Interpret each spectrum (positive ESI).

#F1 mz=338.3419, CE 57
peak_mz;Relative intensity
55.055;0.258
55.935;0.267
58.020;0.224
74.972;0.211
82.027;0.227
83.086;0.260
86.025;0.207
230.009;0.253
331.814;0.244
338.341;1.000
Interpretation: The ion is C22H44NO+. This scan alone may not settle the call. Some main peaks are unassigned, so the spectrum may be mixed. tR 64 s.

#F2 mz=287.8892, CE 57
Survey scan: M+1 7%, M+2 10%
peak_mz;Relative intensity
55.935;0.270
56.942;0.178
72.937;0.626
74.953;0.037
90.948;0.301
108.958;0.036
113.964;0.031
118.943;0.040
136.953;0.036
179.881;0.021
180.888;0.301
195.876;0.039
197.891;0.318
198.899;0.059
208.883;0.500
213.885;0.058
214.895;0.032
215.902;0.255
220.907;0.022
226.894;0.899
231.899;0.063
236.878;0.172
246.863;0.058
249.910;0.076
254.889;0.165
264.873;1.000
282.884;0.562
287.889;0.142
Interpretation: Reads as inorganic or metal-containing ion. tR 131 s.

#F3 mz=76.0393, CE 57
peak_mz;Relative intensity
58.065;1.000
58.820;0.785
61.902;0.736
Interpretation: Best ion formula, uncertain: C2H6NO2+. This scan alone may not settle the call. Some main peaks are unassigned, so the spectrum may be mixed. tR 182 s.

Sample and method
Species named by the depositors: Eggerthella lenta
MS platform: Thermo Q Exactive HF hybrid Orbitrap
Run details: chromatography: HILIC; ACQUITY UPLC BEH Amide (150 x 2.1mm,1.7um); material: Bacterial culture supernatant; time: 44; sample: R_c_TP3i_2; time point: TP3; arg group: R
Data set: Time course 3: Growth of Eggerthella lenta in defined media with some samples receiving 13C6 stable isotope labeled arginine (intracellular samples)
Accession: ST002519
